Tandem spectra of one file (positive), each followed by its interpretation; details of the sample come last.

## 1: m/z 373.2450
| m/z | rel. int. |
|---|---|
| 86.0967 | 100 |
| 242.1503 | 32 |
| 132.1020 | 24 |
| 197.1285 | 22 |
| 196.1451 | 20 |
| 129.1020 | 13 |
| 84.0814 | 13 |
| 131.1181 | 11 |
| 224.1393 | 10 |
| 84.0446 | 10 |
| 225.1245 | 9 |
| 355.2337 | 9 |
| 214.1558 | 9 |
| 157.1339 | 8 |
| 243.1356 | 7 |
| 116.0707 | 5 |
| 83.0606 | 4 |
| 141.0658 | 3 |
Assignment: Tentatively Gln-Leu-Ile, CCC(C)C(NC(=O)C(CC(C)C)NC(=O)C(N)CCC(N)=O)C(=O)O or a related isomer (C17H32N4O5, [M+H]+). RT 2.3 min.
Annotated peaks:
- 83.0606 C4H7N2+
- 84.0446 C4H6NO+
- 84.0814 C5H10N+
- 86.0967 C5H12N+
- 116.0707 C5H10NO2+
- 129.1020 C6H13N2O+
- 131.1181 C6H15N2O+
- 132.1020 C6H14NO2+
- 157.1339 C8H17N2O+
- 196.1451 C10H18N3O+
- 197.1285 C10H17N2O2+
- 214.1558 C10H20N3O2+
- 224.1393 C11H18N3O2+
- 225.1245 C11H17N2O3+
- 242.1503 C11H20N3O3+
- 355.2337 C17H31N4O4+ (loss of H2O)

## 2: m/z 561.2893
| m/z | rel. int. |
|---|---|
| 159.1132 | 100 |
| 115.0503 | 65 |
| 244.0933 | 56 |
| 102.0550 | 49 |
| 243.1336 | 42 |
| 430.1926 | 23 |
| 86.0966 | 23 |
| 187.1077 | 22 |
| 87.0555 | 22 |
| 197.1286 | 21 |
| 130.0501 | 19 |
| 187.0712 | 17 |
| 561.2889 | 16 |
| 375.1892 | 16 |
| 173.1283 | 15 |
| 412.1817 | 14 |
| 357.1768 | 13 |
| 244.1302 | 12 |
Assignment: Tentatively CCC(C)C(NC(=O)C(CCC(=O)O)NC(=O)C(CO)NC(=O)CNC(=O)CNC(=O)C(N)C(C)C)C(=O)O or a related isomer (C23H40N6O10, [M+H]+). RT 1.9 min.
Annotated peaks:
- 86.0966 C5H12N+
- 87.0555 C3H7N2O+
- 102.0550 C4H8NO2+
- 115.0503 C4H7N2O2+
- 130.0501 C5H8NO3+
- 159.1132 C7H15N2O2+
- 173.1283 C8H17N2O2+
- 187.0712 C7H11N2O4+
- 187.1077 C8H15N2O3+
- 197.1286 C10H17N2O2+
- 243.1336 C11H19N2O4+
- 244.0933 C9H14N3O5+
- 244.1302 C10H18N3O4+
- 412.1817 C17H26N5O7+
- 430.1926 C17H28N5O8+
- 561.2889 C23H41N6O10+ (precursor)

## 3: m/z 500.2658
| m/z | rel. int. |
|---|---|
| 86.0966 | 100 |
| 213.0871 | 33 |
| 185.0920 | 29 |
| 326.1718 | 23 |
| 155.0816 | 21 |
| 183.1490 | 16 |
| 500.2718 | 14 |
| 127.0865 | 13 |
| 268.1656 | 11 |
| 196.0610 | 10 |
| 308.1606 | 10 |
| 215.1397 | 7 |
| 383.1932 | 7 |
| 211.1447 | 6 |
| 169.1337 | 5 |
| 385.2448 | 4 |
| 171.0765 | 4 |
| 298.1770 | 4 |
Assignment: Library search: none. No formula scored well. Low-mass fragments fit 169.1337 C9H17N2O+, 155.0816 C7H11N2O2+, 86.0966 C5H12N+. RT 2.1 min.

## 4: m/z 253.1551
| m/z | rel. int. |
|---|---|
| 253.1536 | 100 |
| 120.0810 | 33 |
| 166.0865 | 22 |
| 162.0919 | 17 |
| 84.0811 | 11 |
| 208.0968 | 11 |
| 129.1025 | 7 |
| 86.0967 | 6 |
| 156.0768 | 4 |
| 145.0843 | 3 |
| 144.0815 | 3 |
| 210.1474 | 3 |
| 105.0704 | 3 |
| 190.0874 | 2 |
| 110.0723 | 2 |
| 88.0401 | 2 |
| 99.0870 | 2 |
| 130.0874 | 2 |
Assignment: Tentatively Phe-C4:0, CCCC(=O)NC(Cc1ccccc1)C(=O)O (C13H17NO3, [M+NH4]+). RT 2.3 min.
Ranked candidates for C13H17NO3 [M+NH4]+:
- Phe-C4:0, CCCC(=O)NC(Cc1ccccc1)C(=O)O, p=0.61
- something else, p=0.39
Annotated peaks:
- 84.0811 C5H10N+
- 86.0967 C5H12N+
- 88.0401 C3H6NO2+
- 105.0704 C8H9+
- 120.0810 C8H10N+
- 129.1025 C6H13N2O+
- 130.0874 C6H12NO2+
- 144.0815 C10H10N+
- 162.0919 C10H12NO+ (loss of C3H9NO2)
- 166.0865 C9H12NO2+ (loss of C4H9NO)
- 190.0874 C11H12NO2+ (loss of C2H9NO)
- 208.0968 C11H14NO3+ (loss of C2H7N)
- 253.1536 C13H21N2O3+ (precursor)

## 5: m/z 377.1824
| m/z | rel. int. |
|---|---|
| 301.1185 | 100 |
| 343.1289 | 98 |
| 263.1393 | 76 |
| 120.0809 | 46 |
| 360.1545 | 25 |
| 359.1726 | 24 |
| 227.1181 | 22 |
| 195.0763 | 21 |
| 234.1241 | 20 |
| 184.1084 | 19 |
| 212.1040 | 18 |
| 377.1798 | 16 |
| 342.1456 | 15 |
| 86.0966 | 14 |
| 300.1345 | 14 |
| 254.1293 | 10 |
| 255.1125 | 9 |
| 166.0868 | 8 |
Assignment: Tentatively Asn-Pro-Phe, NC(=O)CC(N)C(=O)N1CCCC1C(=O)NC(Cc1ccccc1)C(=O)O or a related isomer (C18H24N4O5, [M+H]+). RT 2.0 min.
Ranked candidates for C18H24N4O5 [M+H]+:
- Asn-Pro-Phe, NC(=O)CC(N)C(=O)N1CCCC1C(=O)NC(Cc1ccccc1)C(=O)O, p=0.60
- something else, p=0.40
Annotated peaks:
- 86.0966 C5H12N+
- 120.0809 C8H10N+
- 166.0868 C9H12NO2+
- 184.1084 C8H14N3O2+
- 195.0763 C9H11N2O3+
- 212.1040 C9H14N3O3+
- 227.1181 C14H15N2O+
- 234.1241 C12H16N3O2+
- 254.1293 C15H16N3O+
- 255.1125 C15H15N2O2+
- 263.1393 C14H19N2O3+
- 300.1345 C16H18N3O3+ (loss of C2H7NO2)
- 301.1185 C16H17N2O4+ (loss of C2H8N2O)
- 342.1456 C18H20N3O4+ (loss of H2O + NH3)
- 359.1726 C18H23N4O4+ (loss of H2O)
- 360.1545 C18H22N3O5+ (loss of NH3)
- 377.1798 C18H25N4O5+ (precursor)

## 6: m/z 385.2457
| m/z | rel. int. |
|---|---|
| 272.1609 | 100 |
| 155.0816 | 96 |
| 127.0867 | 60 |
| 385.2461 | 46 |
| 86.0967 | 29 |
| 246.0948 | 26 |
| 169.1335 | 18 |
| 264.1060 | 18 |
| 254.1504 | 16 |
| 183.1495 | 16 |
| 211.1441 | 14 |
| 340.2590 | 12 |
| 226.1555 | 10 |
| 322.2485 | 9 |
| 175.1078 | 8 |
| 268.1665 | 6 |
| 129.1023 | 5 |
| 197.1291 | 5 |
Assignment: Ion C18H33N4O5+, likely [M+H]+ of C18H32N4O5; structure open. RT 2.1 min.
Annotated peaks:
- 86.0967 C5H12N+
- 127.0867 C6H11N2O+
- 129.1023 C6H13N2O+
- 155.0816 C7H11N2O2+
- 169.1335 C9H17N2O+
- 175.1078 C7H15N2O3+
- 183.1495 C10H19N2O+
- 197.1291 C10H17N2O2+
- 211.1441 C11H19N2O2+
- 226.1555 C11H20N3O2+
- 254.1504 C12H20N3O3+
- 268.1665 C13H22N3O3+
- 272.1609 C12H22N3O4+
- 385.2461 C18H33N4O5+ (precursor)

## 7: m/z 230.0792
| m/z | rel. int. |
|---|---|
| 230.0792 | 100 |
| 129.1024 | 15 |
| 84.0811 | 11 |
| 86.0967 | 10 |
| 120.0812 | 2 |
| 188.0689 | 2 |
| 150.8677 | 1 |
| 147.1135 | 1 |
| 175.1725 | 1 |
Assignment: Ion formula C11H13NNaO3+; adduct and structure open. RT 2.3 min.

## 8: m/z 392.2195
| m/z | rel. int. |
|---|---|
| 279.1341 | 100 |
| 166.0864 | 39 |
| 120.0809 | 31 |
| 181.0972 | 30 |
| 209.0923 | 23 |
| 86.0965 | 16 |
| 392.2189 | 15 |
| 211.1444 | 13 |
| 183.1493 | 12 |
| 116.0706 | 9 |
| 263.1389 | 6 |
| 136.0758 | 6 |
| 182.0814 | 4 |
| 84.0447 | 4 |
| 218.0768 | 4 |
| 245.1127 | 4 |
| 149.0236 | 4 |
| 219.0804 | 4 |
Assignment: Tentatively Ile-Pro-Tyr, CCC(C)C(N)C(=O)N1CCCC1C(=O)NC(Cc1ccc(O)cc1)C(=O)O or a related isomer (C20H29N3O5, [M+H]+). RT 2.0 min.
Annotated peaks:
- 84.0447 C4H6NO+
- 86.0965 C5H12N+
- 116.0706 C5H10NO2+
- 120.0809 C8H10N+
- 136.0758 C8H10NO+
- 166.0864 C9H12NO2+
- 181.0972 C9H13N2O2+
- 182.0814 C9H12NO3+
- 183.1493 C10H19N2O+
- 209.0923 C10H13N2O3+
- 211.1444 C11H19N2O2+
- 218.0768 C7H12N3O5+
- 263.1389 C14H19N2O3+
- 279.1341 C14H19N2O4+
- 392.2189 C20H30N3O5+ (precursor)

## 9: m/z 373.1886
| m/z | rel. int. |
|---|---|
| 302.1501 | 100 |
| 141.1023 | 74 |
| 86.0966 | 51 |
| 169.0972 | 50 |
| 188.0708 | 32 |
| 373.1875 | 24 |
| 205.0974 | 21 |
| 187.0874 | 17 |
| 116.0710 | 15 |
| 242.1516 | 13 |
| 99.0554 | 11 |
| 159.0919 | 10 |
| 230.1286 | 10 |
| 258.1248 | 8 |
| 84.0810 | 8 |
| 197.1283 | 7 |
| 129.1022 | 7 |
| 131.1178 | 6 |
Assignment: Likely CC(N)C(=O)N1CCCC1C(=O)NC(Cc1c[nH]c2ccccc12)C(=O)O or a close isomer (C19H24N4O4, [M+H]+). RT 2.2 min.
Ranked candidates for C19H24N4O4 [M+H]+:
- CC(N)C(=O)N1CCCC1C(=O)NC(Cc1c[nH]c2ccccc12)C(=O)O, p=0.73
- something else, p=0.27
Annotated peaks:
- 84.0810 C5H10N+
- 86.0966 C5H12N+
- 99.0554 C4H7N2O+
- 116.0710 C5H10NO2+
- 129.1022 C6H13N2O+
- 131.1178 C6H15N2O+
- 141.1023 C7H13N2O+
- 159.0919 C10H11N2+
- 169.0972 C8H13N2O2+
- 187.0874 C11H11N2O+
- 188.0708 C11H10NO2+
- 197.1283 C10H17N2O2+
- 205.0974 C11H13N2O2+
- 230.1286 C13H16N3O+
- 258.1248 C14H16N3O2+
- 302.1501 C16H20N3O3+ (loss of C3H5NO)
- 373.1875 C19H25N4O4+ (precursor)

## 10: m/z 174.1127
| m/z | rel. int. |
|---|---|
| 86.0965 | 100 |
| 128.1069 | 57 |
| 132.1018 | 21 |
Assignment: Tentatively N-acetyl-l-leucine, CC(=O)NC(CC(C)C)C(=O)O or a related isomer (C8H15NO3, [M+H]+). RT 1.9 min.
Ranked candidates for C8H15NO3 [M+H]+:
- N-acetyl-l-leucine, CC(=O)NC(CC(C)C)C(=O)O, p=0.63
- N-Acetyl-allo-isoleucine, CCC(C)C(NC(C)=O)C(=O)O, p=0.06
- N-acetyl-d-norleucine, CCCCC(NC(C)=O)C(=O)O, p=0.06
- something else, p=0.25
Annotated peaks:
- 86.0965 C5H12N+ (loss of C3H4O3)
- 128.1069 C7H14NO+ (loss of CH2O2)
- 132.1018 C6H14NO2+ (loss of C2H2O)

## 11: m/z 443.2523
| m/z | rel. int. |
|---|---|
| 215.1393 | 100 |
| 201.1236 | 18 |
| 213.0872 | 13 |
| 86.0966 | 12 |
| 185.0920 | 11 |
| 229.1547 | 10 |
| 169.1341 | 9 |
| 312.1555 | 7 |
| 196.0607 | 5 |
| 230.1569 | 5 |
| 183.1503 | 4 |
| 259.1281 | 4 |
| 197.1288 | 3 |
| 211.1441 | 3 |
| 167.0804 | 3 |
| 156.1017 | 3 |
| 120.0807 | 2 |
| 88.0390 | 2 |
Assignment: Ion C20H35N4O7+, likely [M+H]+ of C20H34N4O7; structure open. RT 2.1 min.
Annotated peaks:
- 86.0966 C5H12N+
- 169.1341 C9H17N2O+
- 185.0920 C8H13N2O3+
- 196.0607 C9H10NO4+
- 201.1236 C9H17N2O3+
- 213.0872 C9H13N2O4+
- 215.1393 C10H19N2O3+
- 229.1547 C11H21N2O3+
- 312.1555 C14H22N3O5+

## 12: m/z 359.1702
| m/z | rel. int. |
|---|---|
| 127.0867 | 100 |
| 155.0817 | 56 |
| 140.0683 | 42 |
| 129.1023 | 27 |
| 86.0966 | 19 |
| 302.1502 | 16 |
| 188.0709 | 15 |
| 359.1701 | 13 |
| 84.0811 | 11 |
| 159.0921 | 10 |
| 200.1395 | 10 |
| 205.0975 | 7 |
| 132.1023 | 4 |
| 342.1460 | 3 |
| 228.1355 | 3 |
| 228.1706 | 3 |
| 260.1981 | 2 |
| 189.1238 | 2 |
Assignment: Likely NCC(=O)N1CCCC1C(=O)NC(Cc1c[nH]c2ccccc12)C(=O)O or a close isomer (C18H22N4O4, [M+H]+). RT 2.2 min.
Ranked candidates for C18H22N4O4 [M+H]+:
- NCC(=O)N1CCCC1C(=O)NC(Cc1c[nH]c2ccccc12)C(=O)O, p=0.74
- something else, p=0.26
Annotated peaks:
- 84.0811 C5H10N+
- 86.0966 C5H12N+
- 127.0867 C6H11N2O+
- 129.1023 C6H13N2O+
- 155.0817 C7H11N2O2+
- 159.0921 C10H11N2+
- 188.0709 C11H10NO2+
- 200.1395 C9H18N3O2+
- 205.0975 C11H13N2O2+
- 302.1502 C16H20N3O3+ (loss of C2H3NO)
- 359.1701 C18H23N4O4+ (precursor)

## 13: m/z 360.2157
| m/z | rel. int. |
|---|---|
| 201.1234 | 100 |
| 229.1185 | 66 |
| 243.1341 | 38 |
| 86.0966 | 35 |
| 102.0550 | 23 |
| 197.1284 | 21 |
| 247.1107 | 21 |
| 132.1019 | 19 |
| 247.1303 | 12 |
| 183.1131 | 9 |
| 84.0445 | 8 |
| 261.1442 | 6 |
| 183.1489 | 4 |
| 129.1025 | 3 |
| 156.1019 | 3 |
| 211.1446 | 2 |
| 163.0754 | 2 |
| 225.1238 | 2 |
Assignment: Tentatively Leu-Glu-Val, CC(C)CC(N)C(=O)NC(CCC(=O)O)C(=O)NC(C(=O)O)C(C)C or a related isomer (C16H29N3O6, [M+H]+). RT 2.0 min.
Annotated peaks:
- 84.0445 C4H6NO+
- 86.0966 C5H12N+
- 102.0550 C4H8NO2+
- 132.1019 C6H14NO2+
- 183.1131 C9H15N2O2+
- 197.1284 C10H17N2O2+
- 201.1234 C9H17N2O3+
- 229.1185 C10H17N2O4+
- 243.1341 C11H19N2O4+
- 247.1303 C10H19N2O5+
- 261.1442 C11H21N2O5+ (loss of C5H9NO)

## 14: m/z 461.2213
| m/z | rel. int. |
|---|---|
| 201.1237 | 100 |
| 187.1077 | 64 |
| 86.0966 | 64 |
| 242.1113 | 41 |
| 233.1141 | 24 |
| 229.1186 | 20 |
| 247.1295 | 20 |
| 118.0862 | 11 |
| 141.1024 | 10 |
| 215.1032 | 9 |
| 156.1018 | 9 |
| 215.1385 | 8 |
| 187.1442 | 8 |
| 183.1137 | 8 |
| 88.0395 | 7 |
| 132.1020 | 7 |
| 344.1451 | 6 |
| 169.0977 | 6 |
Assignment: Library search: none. No formula scored well. Low-mass fragments fit 169.0977 C8H13N2O2+, 141.1024 C7H13N2O+, 132.1020 C6H14NO2+, 118.0862 C5H12NO2+, 88.0395 C3H6NO2+, 86.0966 C5H12N+. RT 2.1 min.

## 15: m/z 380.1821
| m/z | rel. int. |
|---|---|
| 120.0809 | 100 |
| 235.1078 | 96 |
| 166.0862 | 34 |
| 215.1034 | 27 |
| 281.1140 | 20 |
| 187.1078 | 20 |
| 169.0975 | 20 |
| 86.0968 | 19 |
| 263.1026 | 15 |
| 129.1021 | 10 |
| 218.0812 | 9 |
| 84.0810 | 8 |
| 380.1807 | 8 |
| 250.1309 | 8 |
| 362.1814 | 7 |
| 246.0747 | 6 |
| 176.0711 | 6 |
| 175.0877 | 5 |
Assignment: Ion C18H26N3O6+, likely [M+H]+ of C18H25N3O6; structure open. RT 2.2 min.
Ranked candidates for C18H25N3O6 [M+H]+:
- Val-Asp-Phe, CC(C)C(N)C(=O)NC(CC(=O)O)C(=O)NC(Cc1ccccc1)C(=O)O, p=0.30
- something else, p=0.70
Annotated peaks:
- 84.0810 C5H10N+
- 86.0968 C5H12N+
- 120.0809 C8H10N+
- 129.1021 C6H13N2O+
- 166.0862 C9H12NO2+
- 169.0975 C8H13N2O2+
- 175.0877 C10H11N2O+
- 176.0711 C10H10NO2+
- 187.1078 C8H15N2O3+
- 215.1034 C9H15N2O4+
- 218.0812 C12H12NO3+
- 235.1078 C12H15N2O3+
- 263.1026 C13H15N2O4+
- 281.1140 C13H17N2O5+ (loss of C5H9NO)
- 380.1807 C18H26N3O6+ (precursor)

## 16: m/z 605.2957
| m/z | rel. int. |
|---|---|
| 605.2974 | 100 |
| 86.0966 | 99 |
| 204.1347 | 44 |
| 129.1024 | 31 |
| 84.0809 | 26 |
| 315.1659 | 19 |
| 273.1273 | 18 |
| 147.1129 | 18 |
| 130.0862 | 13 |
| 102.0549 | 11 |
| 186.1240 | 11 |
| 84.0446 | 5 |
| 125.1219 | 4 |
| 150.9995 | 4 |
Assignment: Best ion formula, uncertain: C25H45N6O9S+. Class: Polypeptides. RT 2.1 min.
Annotated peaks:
- 84.0446 C4H6NO+
- 84.0809 C5H10N+
- 86.0966 C5H12N+
- 102.0549 C4H8NO2+
- 129.1024 C6H13N2O+
- 130.0862 C6H12NO2+
- 147.1129 C6H15N2O2+
- 186.1240 C8H16N3O2+
- 204.1347 C8H18N3O3+
- 605.2974 C25H45N6O9S+ (precursor)

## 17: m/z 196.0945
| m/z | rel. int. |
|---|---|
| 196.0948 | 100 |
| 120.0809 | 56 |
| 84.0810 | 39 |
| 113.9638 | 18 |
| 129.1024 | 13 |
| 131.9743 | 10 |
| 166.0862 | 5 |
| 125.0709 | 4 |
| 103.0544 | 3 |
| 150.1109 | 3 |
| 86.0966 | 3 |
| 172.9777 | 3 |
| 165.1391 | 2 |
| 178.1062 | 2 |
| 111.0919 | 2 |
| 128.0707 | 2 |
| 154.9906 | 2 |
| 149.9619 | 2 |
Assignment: Ion C8H15NNaO3+, likely [M+Na]+ of C8H15NO3; structure open. Class: Carboxylic acids and derivatives. RT 2.0 min.
Ranked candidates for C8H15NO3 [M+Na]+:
- N-acetyl-l-leucine, CC(=O)NC(CC(C)C)C(=O)O, p=0.37
- N-Acetyl-allo-isoleucine, CCC(C)C(NC(C)=O)C(=O)O, p=0.14
- something else, p=0.49
Annotated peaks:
- 84.0810 C5H10N+
- 86.0966 C5H12N+
- 103.0544 C8H7+ (loss of H8NNaO3)
- 120.0809 C8H10N+ (loss of H5NaO3)
- 196.0948 C8H15NNaO3+ (precursor)

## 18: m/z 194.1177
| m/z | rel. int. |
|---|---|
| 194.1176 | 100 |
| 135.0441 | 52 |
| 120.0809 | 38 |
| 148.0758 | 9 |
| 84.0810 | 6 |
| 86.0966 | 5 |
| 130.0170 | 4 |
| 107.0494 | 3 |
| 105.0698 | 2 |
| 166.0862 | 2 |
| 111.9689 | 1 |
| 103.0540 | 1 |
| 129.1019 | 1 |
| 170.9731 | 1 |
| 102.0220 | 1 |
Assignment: Ion C11H16NO2+, likely [M+H]+ of C11H15NO2; structure open. RT 2.2 min.
Annotated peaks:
- 84.0810 C5H10N+
- 86.0966 C5H12N+
- 107.0494 C7H7O+ (loss of C4H9NO)
- 120.0809 C8H10N+ (loss of C3H6O2)
- 135.0441 C8H7O2+ (loss of C3H9N)
- 148.0758 C9H10NO+ (loss of C2H6O)
- 194.1176 C11H16NO2+ (precursor)

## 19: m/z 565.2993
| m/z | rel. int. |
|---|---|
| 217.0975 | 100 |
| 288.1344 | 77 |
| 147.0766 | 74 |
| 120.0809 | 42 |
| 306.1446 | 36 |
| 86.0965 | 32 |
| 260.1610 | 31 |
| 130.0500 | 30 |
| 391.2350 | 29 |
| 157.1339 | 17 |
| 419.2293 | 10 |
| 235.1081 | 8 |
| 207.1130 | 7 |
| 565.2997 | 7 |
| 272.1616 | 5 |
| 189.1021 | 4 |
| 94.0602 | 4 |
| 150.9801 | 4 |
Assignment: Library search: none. Ranked ion formulas (unconfirmed): C26H41N6O8+ (score 0.18, explains 95%). Low-mass fragments fit 157.1339 C8H17N2O+, 147.0766 C5H11N2O3+, 130.0500 C5H8NO3+, 120.0809 C8H10N+, 86.0965 C5H12N+. RT 2.1 min.

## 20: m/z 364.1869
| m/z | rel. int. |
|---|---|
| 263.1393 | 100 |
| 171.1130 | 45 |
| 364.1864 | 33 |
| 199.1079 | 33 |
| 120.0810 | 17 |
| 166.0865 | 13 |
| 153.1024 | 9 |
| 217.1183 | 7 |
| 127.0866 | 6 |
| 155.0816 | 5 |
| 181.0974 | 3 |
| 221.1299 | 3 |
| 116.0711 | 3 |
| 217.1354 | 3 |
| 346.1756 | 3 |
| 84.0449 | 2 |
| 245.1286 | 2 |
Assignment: Likely Thr-Pro-Phe, CC(O)C(N)C(=O)N1CCCC1C(=O)NC(Cc1ccccc1)C(=O)O or a close isomer (C18H25N3O5, [M+H]+). Class: Polypeptides. RT 2.0 min.
Ranked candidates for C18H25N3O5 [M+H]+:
- Thr-Pro-Phe, CC(O)C(N)C(=O)N1CCCC1C(=O)NC(Cc1ccccc1)C(=O)O, p=0.76
- something else, p=0.24
Annotated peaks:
- 120.0810 C8H10N+
- 127.0866 C6H11N2O+
- 153.1024 C8H13N2O+
- 155.0816 C7H11N2O2+
- 166.0865 C9H12NO2+
- 171.1130 C8H15N2O2+
- 199.1079 C9H15N2O3+
- 217.1183 C9H17N2O4+
- 263.1393 C14H19N2O3+
- 364.1864 C18H26N3O5+ (precursor)

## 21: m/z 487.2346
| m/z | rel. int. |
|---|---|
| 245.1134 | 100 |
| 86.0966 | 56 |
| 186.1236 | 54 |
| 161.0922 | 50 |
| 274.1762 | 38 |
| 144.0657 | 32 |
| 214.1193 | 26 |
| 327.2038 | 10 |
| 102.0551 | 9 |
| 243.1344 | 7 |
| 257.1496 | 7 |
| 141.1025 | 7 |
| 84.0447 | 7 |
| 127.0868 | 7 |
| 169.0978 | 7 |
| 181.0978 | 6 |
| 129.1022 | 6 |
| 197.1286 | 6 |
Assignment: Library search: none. No formula scored well. Low-mass fragments fit 161.0922 C6H13N2O3+, 144.0657 C6H10NO3+, 141.1025 C7H13N2O+, 127.0868 C6H11N2O+, 102.0551 C4H8NO2+, 86.0966 C5H12N+, 84.0447 C4H6NO+. RT 2.0 min.

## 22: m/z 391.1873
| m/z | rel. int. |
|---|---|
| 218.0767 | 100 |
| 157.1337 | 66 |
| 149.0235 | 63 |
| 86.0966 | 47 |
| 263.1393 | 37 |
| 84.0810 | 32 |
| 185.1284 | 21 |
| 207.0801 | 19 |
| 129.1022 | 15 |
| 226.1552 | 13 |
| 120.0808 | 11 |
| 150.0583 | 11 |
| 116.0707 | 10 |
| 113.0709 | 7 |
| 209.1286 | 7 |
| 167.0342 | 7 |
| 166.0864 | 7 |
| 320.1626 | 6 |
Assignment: Best ion formula, uncertain: C20H27N2O6+. Another ion of the same compound would help confirm this. RT 2.0 min.
Annotated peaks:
- 84.0810 C5H10N+
- 86.0966 C5H12N+
- 113.0709 C5H9N2O+
- 116.0707 C5H10NO2+
- 120.0808 C8H10N+
- 129.1022 C6H13N2O+
- 149.0235 C8H5O3+
- 157.1337 C8H17N2O+
- 166.0864 C9H12NO2+
- 167.0342 C8H7O4+
- 185.1284 C9H17N2O2+
- 207.0801 C15H11O+
- 209.1286 C11H17N2O2+
- 263.1393 C14H19N2O3+

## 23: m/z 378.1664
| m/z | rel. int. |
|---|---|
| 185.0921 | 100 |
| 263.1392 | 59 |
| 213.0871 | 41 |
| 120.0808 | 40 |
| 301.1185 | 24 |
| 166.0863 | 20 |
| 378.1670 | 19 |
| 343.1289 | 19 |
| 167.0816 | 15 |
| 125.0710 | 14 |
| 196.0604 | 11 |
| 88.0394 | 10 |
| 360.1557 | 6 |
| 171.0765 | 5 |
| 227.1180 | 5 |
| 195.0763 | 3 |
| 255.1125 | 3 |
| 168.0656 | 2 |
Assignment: Tentatively Asp-Pro-Phe, NC(CC(=O)O)C(=O)N1CCCC1C(=O)NC(Cc1ccccc1)C(=O)O or a related isomer (C18H23N3O6, [M+H]+). Class: Polypeptides. RT 2.0 min.
Ranked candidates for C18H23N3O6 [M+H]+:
- Asp-Pro-Phe, NC(CC(=O)O)C(=O)N1CCCC1C(=O)NC(Cc1ccccc1)C(=O)O, p=0.54
- something else, p=0.46
Annotated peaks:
- 88.0394 C3H6NO2+
- 120.0808 C8H10N+
- 125.0710 C6H9N2O+
- 166.0863 C9H12NO2+
- 167.0816 C8H11N2O2+
- 171.0765 C7H11N2O3+
- 185.0921 C8H13N2O3+
- 196.0604 C9H10NO4+
- 213.0871 C9H13N2O4+
- 227.1180 C14H15N2O+
- 263.1392 C14H19N2O3+
- 301.1185 C16H17N2O4+ (loss of C2H7NO2)
- 343.1289 C18H19N2O5+ (loss of H2O + NH3)
- 360.1557 C18H22N3O5+ (loss of H2O)
- 378.1670 C18H24N3O6+ (precursor)

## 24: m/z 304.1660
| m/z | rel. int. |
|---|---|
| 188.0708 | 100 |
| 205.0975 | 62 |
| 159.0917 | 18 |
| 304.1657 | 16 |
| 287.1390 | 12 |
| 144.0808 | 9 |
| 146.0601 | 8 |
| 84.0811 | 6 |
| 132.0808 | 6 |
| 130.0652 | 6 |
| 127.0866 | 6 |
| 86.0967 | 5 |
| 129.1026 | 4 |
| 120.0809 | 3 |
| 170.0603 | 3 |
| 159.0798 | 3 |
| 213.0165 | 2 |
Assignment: Tentatively Val-trp, CC(C)C(N)C(=O)NC(Cc1c[nH]c2ccccc12)C(=O)O or a related isomer (C16H21N3O3, [M+H]+). RT 2.1 min.
Ranked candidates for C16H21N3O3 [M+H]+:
- Val-trp, CC(C)C(N)C(=O)NC(Cc1c[nH]c2ccccc12)C(=O)O, p=0.62
- 2-(2-aminopentanoylamino)-3-(1H-indol-3-yl)propanoic acid, CCCC(N)C(=O)NC(Cc1c[nH]c2ccccc12)C(=O)O, p=0.05
- NCCCCC(=O)NC(Cc1c[nH]c2ccccc12)C(=O)O (in silico), p=0.03
- something else, p=0.30
Annotated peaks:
- 84.0811 C5H10N+
- 86.0967 C5H12N+
- 127.0866 C6H11N2O+
- 129.1026 C6H13N2O+
- 130.0652 C9H8N+
- 132.0808 C9H10N+
- 144.0808 C10H10N+
- 146.0601 C9H8NO+
- 159.0917 C10H11N2+
- 188.0708 C11H10NO2+
- 205.0975 C11H13N2O2+ (loss of C5H9NO)
- 287.1390 C16H19N2O3+ (loss of NH3)
- 304.1657 C16H22N3O3+ (precursor)

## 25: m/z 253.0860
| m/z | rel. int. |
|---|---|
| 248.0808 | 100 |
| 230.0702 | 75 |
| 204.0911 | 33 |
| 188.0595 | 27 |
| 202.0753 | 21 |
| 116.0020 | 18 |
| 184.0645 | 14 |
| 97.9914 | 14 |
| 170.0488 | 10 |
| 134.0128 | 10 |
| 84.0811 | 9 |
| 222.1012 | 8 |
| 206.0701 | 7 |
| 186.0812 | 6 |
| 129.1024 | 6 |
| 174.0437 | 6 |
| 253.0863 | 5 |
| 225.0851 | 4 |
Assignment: Likely calcium adduct ion: CaC10H17N2O3+. RT 1.9 min.

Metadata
Species: Bacillus subtilis
Acquired on: Q Exactive
Study: Bacillus-Fungus interaction IV
